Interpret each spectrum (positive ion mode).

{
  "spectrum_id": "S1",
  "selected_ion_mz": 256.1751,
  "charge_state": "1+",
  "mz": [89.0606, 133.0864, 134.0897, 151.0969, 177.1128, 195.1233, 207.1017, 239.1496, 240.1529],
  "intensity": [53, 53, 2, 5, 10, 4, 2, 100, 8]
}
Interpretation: Formula: undetermined. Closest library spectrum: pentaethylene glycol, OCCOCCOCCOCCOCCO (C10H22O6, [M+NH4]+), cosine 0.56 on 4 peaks; too weak to name it. RT = 1.5 min

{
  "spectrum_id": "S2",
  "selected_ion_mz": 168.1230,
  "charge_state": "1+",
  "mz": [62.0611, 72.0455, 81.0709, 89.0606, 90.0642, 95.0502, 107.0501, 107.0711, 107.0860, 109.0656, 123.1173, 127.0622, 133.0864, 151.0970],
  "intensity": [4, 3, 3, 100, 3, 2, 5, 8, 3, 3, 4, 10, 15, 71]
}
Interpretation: Fragments with one fitting formula: 107.0711 C4H11O3+. Formula: undetermined. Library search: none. RT = 1.8 min

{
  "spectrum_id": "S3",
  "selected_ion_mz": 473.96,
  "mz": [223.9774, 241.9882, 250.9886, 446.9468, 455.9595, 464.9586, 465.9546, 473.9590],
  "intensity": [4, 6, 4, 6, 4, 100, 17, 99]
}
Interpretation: Likely inorganic or metal-containing ion. RT = 1.8 min

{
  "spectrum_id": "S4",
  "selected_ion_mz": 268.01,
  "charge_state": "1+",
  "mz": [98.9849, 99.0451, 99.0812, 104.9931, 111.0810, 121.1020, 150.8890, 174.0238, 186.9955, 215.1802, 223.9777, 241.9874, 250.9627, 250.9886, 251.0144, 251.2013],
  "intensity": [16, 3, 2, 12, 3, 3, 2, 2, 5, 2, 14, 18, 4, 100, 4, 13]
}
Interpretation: Likely inorganic or metal-containing ion. RT = 1.8 min

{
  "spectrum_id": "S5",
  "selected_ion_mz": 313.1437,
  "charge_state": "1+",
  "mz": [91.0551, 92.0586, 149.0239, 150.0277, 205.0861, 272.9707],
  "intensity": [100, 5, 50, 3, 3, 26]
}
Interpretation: Fragments with one fitting formula: 91.0551 C7H7+. Often a marker: 91.0551 (benzyl or tropylium); isomers are possible. Formula: undetermined. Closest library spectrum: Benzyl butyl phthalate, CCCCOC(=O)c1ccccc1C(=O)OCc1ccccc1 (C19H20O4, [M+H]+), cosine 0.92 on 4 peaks; too weak to name it. RT = 1.8 min

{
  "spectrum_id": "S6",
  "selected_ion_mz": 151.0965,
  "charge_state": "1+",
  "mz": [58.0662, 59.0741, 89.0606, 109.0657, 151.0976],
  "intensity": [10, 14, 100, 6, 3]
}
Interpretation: Fragments with one fitting formula: 89.0606 C4H9O2+. Often a marker: 89.0606 (polyethylene glycol unit); isomers are possible. Formula: undetermined. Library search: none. RT = 1.9 min

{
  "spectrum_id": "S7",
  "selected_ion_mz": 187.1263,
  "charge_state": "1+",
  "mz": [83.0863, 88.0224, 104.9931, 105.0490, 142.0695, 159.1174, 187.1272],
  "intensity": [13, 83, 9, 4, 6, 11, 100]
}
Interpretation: Fragments with one fitting formula: 83.0863 C6H11+. Formula: undetermined. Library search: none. RT = 1.9 min

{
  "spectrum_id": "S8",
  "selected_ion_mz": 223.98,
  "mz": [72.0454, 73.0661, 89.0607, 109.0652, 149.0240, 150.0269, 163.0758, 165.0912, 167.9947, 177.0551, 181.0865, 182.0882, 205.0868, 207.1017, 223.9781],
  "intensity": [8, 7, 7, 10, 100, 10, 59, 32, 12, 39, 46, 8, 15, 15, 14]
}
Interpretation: Formula: undetermined. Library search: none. RT = 1.9 min

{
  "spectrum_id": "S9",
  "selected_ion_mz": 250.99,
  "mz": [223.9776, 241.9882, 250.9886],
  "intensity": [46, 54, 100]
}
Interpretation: Likely inorganic or metal-containing ion. RT = 2.0 min

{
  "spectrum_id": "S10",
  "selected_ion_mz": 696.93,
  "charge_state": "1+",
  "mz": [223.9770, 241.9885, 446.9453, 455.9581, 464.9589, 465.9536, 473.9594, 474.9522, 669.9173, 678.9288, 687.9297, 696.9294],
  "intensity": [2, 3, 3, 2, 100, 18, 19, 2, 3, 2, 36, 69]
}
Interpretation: Likely inorganic or metal-containing ion. RT = 2.1 min

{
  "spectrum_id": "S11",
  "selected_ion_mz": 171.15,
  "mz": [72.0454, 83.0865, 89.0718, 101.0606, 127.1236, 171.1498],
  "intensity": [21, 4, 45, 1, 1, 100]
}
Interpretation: Fragments with one fitting formula: 89.0718 C3H9N2O+, 83.0865 C6H11+, 72.0454 C3H6NO+. Formula: undetermined. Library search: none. RT = 2.1 min

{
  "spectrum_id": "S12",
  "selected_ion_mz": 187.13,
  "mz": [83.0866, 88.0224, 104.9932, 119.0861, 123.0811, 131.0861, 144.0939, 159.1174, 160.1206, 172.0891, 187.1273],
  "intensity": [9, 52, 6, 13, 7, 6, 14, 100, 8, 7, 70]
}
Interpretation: Formula: undetermined. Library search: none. RT = 2.1 min

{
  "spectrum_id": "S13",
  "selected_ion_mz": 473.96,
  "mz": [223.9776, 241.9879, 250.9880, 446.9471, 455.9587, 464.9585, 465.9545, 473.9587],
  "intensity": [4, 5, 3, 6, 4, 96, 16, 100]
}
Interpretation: Likely inorganic or metal-containing ion. RT = 2.2 min

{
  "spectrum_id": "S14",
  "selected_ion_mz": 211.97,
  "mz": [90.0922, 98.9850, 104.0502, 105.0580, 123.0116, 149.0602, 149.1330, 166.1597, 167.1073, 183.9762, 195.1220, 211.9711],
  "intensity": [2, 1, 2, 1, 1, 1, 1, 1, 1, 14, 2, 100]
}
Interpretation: Formula: undetermined. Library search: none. RT = 2.2 min

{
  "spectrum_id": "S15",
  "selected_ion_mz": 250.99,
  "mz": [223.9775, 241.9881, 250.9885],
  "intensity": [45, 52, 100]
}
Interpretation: Likely inorganic or metal-containing ion. RT = 2.3 min

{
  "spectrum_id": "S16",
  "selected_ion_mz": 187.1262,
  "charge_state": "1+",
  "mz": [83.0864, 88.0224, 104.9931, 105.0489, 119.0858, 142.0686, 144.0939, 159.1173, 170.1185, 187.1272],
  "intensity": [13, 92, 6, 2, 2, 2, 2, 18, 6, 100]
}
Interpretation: Fragments with one fitting formula: 83.0864 C6H11+. Formula: undetermined. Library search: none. RT = 2.3 min

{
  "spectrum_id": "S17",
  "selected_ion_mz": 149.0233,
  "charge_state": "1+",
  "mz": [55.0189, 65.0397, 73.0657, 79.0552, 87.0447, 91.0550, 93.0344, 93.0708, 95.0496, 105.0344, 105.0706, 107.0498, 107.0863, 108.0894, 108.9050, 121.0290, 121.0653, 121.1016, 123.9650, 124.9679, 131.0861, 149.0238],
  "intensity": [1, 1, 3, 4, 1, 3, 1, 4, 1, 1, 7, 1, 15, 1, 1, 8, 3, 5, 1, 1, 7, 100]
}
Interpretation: Fragments with one fitting formula: 93.0344 C6H5O+, 87.0447 C4H7O2+. Formula: undetermined. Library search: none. RT = 2.4 min

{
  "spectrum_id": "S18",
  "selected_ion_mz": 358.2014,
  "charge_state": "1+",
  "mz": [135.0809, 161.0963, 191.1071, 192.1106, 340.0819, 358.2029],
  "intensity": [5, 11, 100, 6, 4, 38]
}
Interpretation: Formula: undetermined. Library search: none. RT = 2.4 min

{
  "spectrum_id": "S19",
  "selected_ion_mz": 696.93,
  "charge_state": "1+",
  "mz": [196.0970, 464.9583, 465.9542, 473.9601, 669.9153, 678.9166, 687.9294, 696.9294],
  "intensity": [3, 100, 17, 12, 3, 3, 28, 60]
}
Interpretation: Likely inorganic or metal-containing ion. RT = 2.4 min

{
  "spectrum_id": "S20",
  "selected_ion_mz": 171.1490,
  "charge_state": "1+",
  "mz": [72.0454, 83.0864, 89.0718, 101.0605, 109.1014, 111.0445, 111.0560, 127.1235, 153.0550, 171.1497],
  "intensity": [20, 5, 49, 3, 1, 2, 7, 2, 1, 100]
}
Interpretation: Fragments with one fitting formula: 89.0718 C3H9N2O+, 83.0864 C6H11+, 72.0454 C3H6NO+. Formula: undetermined. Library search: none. RT = 2.4 min

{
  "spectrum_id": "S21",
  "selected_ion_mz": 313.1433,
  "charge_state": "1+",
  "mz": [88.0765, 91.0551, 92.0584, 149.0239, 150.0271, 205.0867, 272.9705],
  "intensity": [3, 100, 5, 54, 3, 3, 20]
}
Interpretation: Fragments with one fitting formula: 91.0551 C7H7+. Often a marker: 91.0551 (benzyl or tropylium); isomers are possible. Formula: undetermined. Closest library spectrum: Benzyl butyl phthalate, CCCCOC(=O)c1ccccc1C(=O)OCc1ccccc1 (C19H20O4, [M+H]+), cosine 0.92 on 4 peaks; too weak to name it. RT = 2.5 min

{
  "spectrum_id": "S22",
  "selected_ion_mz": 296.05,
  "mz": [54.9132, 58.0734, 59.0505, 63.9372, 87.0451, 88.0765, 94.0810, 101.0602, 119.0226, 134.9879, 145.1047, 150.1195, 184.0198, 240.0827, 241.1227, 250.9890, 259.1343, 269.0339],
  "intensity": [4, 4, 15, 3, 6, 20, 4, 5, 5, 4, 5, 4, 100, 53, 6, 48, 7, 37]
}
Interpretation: Fragments with one fitting formula: 88.0765 C4H10NO+, 87.0451 C4H7O2+. Formula: undetermined. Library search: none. RT = 2.5 min

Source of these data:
Instrument: Q Exactive
Preparation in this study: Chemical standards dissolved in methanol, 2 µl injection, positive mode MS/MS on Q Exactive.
Run details: run type: standard; extract: methanol; method: positive mode MS/MS, Q Exactive, 2 µl injection; material: chemical standards of root exudate compounds
Study: Library of exudate compounds
Tags: Exudates, compounds, LCMS
